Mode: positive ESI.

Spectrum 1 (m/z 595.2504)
88.0762 (14)[C4H10NO+] 89.0602 (19)[C4H9O2+] 149.0232 (59)[C8H5O3+] 193.0494 (27)[C10H9O4+] 218.0814 (6)[C12H12NO3+] 236.0914 (45)[C12H14NO4+] 237.0757 (6)[C12H13O5+] 280.1177 (8)[C14H18NO5+] 281.1014 (10)[C14H17O6+] 324.1437 (100)[C16H22NO6+] 406.2946 (10) 448.3046 (5) 472.1597 (23)[C21H28O12+•] 560.2123 (93)[C28H34NO11+ (H2O + NH3 lost)]
Annotation?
Best ion formula, uncertain: C28H39N2O12+. Another ion of the same compound would help confirm this. RT = 4.4 min

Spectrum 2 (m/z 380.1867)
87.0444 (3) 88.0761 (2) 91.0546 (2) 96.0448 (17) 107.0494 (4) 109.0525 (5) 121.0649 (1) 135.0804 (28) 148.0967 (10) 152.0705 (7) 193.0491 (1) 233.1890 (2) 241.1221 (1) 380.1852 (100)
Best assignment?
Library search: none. Tentative formulas, best first: C23H26NO4+ (89% of fragment height). By mass alone: 152.0705 C8H10NO2+, 148.0967 C6H14NO3+, 135.0804 C9H11O+, 107.0494 C7H7O+, 96.0448 C5H6NO+, 91.0546 C7H7+, 88.0761 C4H10NO+, 87.0444 C4H7O2+. RT = 4.4 min

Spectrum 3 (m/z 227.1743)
86.0605 (9)[C4H8NO+] 86.0969 (100)[C5H12N+] 87.0445 (9)[C4H7O2+] 88.0761 (11)[C4H10NO+] 90.9771 (35) 114.0915 (13)[C6H12NO+] 154.1589 (18)[C10H20N+ (C2H3NO2 lost)] 161.0959 (26) 175.1116 (11) 182.1538 (35)[C11H20NO+ (CH3NO lost)] 189.1269 (7) 197.1591 (15) 199.1804 (17)[C11H23N2O+ (CO lost)] 227.1749 (72)[precursor]
Which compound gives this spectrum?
C12H23N2O2+; most likely C12H22N2O2 as [M+H]+. No structure assigned. Class: Carboxylic acids and derivatives. RT = 4.4 min.
Ranked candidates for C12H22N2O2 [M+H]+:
  44% Cyclo(L-leucyl-leucyl), CC(C)CC1NC(=O)C(CC(C)C)NC1=O
  10% Cyclo-(Leu-Ile), CCC(C)C1N=C(O)C(CC(C)C)N=C1O
  6% cyclo(L-isoleucyl-isoleucyl), CCC(C)C1NC(=O)C(C(C)CC)NC1=O
  40% other

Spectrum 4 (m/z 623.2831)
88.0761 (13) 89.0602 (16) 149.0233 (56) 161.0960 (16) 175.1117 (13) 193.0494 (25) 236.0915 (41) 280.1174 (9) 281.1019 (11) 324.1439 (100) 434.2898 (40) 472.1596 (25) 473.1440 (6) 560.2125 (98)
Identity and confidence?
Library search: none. Formula: undetermined. By mass alone: 89.0602 C4H9O2+, 88.0761 C4H10NO+. RT = 4.4 min

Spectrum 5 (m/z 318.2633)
127.1118 (19)[C8H15O+] 133.1012 (8)[C10H13+] 139.0156 (5) 139.1117 (28)[C9H15O+] 145.1011 (8)[C11H13+] 151.1117 (52)[C10H15O+] 155.1065 (13)[C9H15O2+] 169.1223 (13)[C10H17O2+] 201.1638 (5)[C15H21+] 219.1742 (8)[C15H23O+ (C2H13NO3 lost)] 225.1847 (14)[C14H25O2+ (C3H11NO2 lost)] 237.1848 (98)[C15H25O2+ (C2H11NO2 lost)] 255.1952 (100)[C15H27O3+ (C2H9NO lost)] 273.2057 (27)[C15H29O4+ (C2H7N lost)]
What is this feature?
C17H36NO4+; most likely C17H32O4 as [M+NH4]+. No structure assigned. RT = 4.5 min

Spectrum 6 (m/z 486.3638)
75.0447 (53)[C3H7O2+] 97.0651 (17)[C6H9O+] 99.0808 (27)[C6H11O+] 113.0599 (28)[C6H9O2+] 115.0756 (71)[C6H11O2+] 117.0912 (45)[C6H13O2+] 133.0859 (100)[C6H13O3+] 173.1171 (64)[C9H17O3+] 175.1328 (11)[C9H19O3+] 191.1276 (60)[C9H19O4+] 249.1695 (32)[C12H25O5+] 307.2114 (18) 383.2636 (10)[C18H39O8+] 441.3056 (66)[C21H45O9+ (C2H7N lost)]
Annotation?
Best ion formula, uncertain: C23H52NO9+. RT = 4.5 min

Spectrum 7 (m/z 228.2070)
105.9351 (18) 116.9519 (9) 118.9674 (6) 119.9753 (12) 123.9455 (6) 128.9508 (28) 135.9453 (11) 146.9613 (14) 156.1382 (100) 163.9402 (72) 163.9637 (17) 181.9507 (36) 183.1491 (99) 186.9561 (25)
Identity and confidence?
Best ion formula, uncertain: C12H26N3O+. A better scan would help confirm this. Some main peaks are unassigned, so the spectrum may be mixed. RT = 4.5 min

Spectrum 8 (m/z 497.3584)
104.0708 (2) 147.0802 (9)[C10H11O+] 161.0958 (12)[C11H13O+] 175.1115 (36)[C12H15O+] 189.1271 (17)[C13H17O+] 203.1428 (4) 245.1895 (9)[C17H25O+] 350.2684 (100)[C21H36NO3+] 392.2790 (43)[C23H38NO4+]
What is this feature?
C27H49N2O6+; most likely C27H48N2O6 as [M+H]+. No structure assigned. RT = 4.5 min.
Ranked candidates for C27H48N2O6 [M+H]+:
  19% CCCCCCCCCc1cc(CN(CCO)CCO)c(O)c(CN(CCO)CCOC(C)=O)c1 (in silico)
  81% other

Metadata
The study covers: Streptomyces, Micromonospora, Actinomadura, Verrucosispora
Mass spectrometer: Q Exactive
Strain: PTE-005
Time: 7 days
Method: Q Exactive, C18, positive mode
Medium: medium A1
Extract: ethyl acetate
Material: bacterial culture crude extract
Title: Bacterial extracts from Spur Estremadura
MassIVE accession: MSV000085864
